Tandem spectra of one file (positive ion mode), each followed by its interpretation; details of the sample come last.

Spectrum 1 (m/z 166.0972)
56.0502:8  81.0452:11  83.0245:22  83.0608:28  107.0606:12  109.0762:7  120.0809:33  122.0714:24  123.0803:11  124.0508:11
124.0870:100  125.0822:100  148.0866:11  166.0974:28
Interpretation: Ion C8H12N3O+, likely [M+H]+ of C8H11N3O; structure open. Estimated probability 0.82. RT 4.1 min.
Peak formulas, by exact mass: 166.0974 = C8H12N3O+ (precursor); 148.0866 = C8H10N3+; 124.0870 = C6H10N3+; 124.0508 = C5H6N3O+; 122.0714 = C6H8N3+; 109.0762 = C6H9N2+; 107.0606 = C6H7N2+; 83.0608 = C4H7N2+; 83.0245 = C3H3N2O+; 81.0452 = C4H5N2+; 56.0502 = C3H6N+
Structure candidates for C8H11N3O [M+H]+, most likely first: N-(2-methylpyrazol-3-yl)but-2-enamide, CC=CC(=O)Nc1ccnn1C (10%); other (90%)

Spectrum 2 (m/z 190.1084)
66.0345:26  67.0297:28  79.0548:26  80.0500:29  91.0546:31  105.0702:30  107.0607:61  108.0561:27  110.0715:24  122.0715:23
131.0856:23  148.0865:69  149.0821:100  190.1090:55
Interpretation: Ion formula probably C9H12N5+. Estimated probability 0.80. RT 4.2 min.
Peak formulas, by exact mass: 190.1090 = C9H12N5+ (precursor); 149.0821 = C7H9N4+; 148.0865 = C8H10N3+; 122.0715 = C6H8N3+; 110.0715 = C5H8N3+; 108.0561 = C5H6N3+; 107.0607 = C6H7N2+; 80.0500 = C5H6N+; 79.0548 = C6H7+; 67.0297 = C3H3N2+; 66.0345 = C4H4N+

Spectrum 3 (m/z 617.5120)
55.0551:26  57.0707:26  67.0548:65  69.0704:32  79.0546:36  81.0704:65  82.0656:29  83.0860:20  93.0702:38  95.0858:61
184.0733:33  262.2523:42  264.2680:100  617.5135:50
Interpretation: Small ions: 95.0858 C7H11+, 93.0702 C7H9+, 83.0860 C6H11+, 82.0656 C5H8N+, 81.0704 C6H9+, 79.0546 C6H7+, 69.0704 C5H9+, 67.0548 C5H7+, 57.0707 C4H9+. RT 4.2 min.

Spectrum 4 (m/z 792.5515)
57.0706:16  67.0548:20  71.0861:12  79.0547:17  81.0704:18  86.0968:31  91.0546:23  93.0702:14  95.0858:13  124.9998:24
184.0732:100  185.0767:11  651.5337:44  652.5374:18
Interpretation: Ion formula probably C45H79NO8P+. Class: Glycerophospholipids. Estimated probability 0.85. RT 4.2 min.
Peak formulas, by exact mass: 124.9998 = C2H6O4P+; 95.0858 = C7H11+; 93.0702 = C7H9+; 91.0546 = C7H7+; 86.0968 = C5H12N+; 81.0704 = C6H9+; 79.0547 = C6H7+; 71.0861 = C5H11+; 67.0548 = C5H7+; 57.0706 = C4H9+

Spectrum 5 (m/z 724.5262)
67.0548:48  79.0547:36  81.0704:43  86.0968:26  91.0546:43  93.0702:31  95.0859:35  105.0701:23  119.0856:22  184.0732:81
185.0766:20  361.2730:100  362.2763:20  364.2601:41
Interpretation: Ion formula C41H75NO7P+; adduct and structure open. Class: Glycerophospholipids. Estimated probability 0.99. RT 4.2 min.
Peak formulas, by exact mass: 119.0856 = C9H11+; 105.0701 = C8H9+; 95.0859 = C7H11+; 93.0702 = C7H9+; 91.0546 = C7H7+; 86.0968 = C5H12N+; 81.0704 = C6H9+; 79.0547 = C6H7+; 67.0548 = C5H7+

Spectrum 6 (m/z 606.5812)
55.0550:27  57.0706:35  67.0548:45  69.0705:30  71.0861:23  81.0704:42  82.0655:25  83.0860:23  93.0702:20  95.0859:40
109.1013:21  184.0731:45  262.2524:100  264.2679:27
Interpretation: Small ions: 109.1013 C8H13+, 95.0859 C7H11+, 93.0702 C7H9+, 83.0860 C6H11+, 82.0655 C5H8N+, 81.0704 C6H9+, 71.0861 C5H11+, 69.0705 C5H9+, 67.0548 C5H7+, 57.0706 C4H9+, 55.0550 C4H7+. RT 4.3 min.

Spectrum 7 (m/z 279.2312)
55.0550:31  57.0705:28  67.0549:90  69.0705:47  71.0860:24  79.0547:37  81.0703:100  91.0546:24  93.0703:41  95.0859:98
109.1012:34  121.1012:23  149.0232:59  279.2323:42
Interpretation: Tentatively the lipid FA 18:2;O (C18H32O3, [M+H-H2O]+). Estimated probability 0.54. RT 4.3 min.
Peak formulas, by exact mass: 279.2323 = C18H31O2+ (precursor); 121.1012 = C9H13+; 109.1012 = C8H13+; 95.0859 = C7H11+; 93.0703 = C7H9+; 91.0546 = C7H7+; 81.0703 = C6H9+; 79.0547 = C6H7+; 71.0860 = C5H11+; 69.0705 = C5H9+; 67.0549 = C5H7+; 57.0705 = C4H9+; 55.0550 = C4H7+

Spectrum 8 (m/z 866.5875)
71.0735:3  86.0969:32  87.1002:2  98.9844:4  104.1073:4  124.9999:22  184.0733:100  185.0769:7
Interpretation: Tentatively the lipid PC 40:6;O2 (C48H84NO10P, [M+H]+). Estimated probability 0.70. RT 4.3 min.
Peak formulas, by exact mass: 124.9999 = C2H6O4P+; 86.0969 = C5H12N+

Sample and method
Organism: Mus musculus
Acquired on: Q Exactive
Study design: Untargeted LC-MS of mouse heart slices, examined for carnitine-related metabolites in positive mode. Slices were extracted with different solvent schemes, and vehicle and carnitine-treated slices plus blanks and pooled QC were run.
Run details: material: heart slices; method: C8 column, positive mode, Q Exactive; extract: dichloromethane-methanol (3:1)
Data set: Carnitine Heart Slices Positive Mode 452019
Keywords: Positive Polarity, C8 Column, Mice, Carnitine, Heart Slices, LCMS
